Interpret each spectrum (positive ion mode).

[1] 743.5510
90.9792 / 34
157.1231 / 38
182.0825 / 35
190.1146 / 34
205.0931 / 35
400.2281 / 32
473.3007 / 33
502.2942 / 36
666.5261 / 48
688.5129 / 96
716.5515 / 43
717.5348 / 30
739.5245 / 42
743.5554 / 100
Fragments with one fitting formula: 157.1231 C9H17O2+. Elutes at 11.0 min.

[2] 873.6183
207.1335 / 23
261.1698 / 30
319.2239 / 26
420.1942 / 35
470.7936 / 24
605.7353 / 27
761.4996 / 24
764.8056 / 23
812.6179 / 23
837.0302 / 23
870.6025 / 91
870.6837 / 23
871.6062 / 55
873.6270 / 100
Not annotated. Elutes at 12.0 min.

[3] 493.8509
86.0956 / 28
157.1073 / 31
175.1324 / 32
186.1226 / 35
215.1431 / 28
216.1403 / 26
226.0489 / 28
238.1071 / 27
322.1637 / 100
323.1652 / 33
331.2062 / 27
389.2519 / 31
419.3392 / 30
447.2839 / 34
Fragments with one fitting formula: 86.0956 C5H12N+. Commonly read as 86.0956 (leucine or isoleucine immonium), though other structures fit. Elutes at 7.4 min.

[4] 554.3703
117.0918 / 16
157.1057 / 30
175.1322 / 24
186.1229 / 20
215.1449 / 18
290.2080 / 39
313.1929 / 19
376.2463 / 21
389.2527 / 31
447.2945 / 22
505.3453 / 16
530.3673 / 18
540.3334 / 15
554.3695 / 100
Fragments with one fitting formula: 117.0918 C6H13O2+. Elutes at 7.9 min.

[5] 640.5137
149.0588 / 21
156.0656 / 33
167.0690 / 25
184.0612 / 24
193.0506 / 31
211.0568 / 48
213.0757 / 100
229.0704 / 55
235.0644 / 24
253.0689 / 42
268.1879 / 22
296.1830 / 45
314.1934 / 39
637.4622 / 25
Tentative composition C37H70NO7+. (p = 0.66). Elutes at 11.2 min.

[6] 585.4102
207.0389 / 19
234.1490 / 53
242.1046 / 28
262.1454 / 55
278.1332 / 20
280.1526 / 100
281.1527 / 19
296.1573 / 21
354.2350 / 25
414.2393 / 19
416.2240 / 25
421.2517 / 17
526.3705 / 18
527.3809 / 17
Tentative formulas, best first: C31H57N2O8+ (score 0.11, explains 88%). Elutes at 8.7 min.

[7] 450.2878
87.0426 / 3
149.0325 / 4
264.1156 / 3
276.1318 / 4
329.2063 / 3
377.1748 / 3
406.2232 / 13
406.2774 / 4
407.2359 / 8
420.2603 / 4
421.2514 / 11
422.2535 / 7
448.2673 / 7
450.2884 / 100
Neutral losses: C2H4 to 422.2535. Fragments with one fitting formula: 87.0426 C4H7O2+. Elutes at 7.1 min.

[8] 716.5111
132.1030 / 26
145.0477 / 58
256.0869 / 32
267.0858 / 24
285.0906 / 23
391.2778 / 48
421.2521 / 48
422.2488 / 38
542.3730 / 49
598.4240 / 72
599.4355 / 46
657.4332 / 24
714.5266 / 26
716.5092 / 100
Neutral losses: C3H9N to 657.4332. Elutes at 10.5 min.

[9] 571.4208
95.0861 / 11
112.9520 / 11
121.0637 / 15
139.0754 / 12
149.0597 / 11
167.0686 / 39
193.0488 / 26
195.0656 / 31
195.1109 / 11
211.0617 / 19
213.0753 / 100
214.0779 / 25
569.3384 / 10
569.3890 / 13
Tentative composition C32H59O8+. This ion alone may not settle the call. (p = 0.57). Elutes at 10.2 min.

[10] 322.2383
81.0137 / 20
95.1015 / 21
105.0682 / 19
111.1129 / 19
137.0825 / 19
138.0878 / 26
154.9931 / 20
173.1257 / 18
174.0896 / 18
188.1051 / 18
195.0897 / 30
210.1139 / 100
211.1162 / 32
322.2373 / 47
Ion C19H32NO3+, likely [M+H]+ of C19H31NO3; structure open. Much of the strong signal is not assigned to this ion. Elutes at 8.1 min.

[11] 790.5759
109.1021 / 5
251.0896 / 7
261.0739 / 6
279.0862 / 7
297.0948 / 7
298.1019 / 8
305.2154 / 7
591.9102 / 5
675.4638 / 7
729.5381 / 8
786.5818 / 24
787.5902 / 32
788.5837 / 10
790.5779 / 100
Fragments with one fitting formula: 109.1021 C8H13+. Elutes at 12.7 min.

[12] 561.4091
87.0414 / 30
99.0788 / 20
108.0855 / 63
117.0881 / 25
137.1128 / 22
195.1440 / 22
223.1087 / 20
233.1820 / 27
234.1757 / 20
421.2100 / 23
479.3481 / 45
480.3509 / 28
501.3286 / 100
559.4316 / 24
Unknown. Elutes at 8.1 min.

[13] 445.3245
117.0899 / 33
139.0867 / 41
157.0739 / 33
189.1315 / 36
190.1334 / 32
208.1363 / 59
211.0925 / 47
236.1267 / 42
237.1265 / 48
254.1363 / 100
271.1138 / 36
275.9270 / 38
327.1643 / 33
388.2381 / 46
No annotation. Elutes at 7.1 min.

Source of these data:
MS platform: maXis
Study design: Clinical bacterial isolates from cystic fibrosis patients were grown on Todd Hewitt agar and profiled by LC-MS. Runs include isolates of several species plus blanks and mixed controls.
Run type: blank
Study: CF Strains Todd Hewitt Agar
Tags: Cystic fibrosis, bacterial isolates
Repository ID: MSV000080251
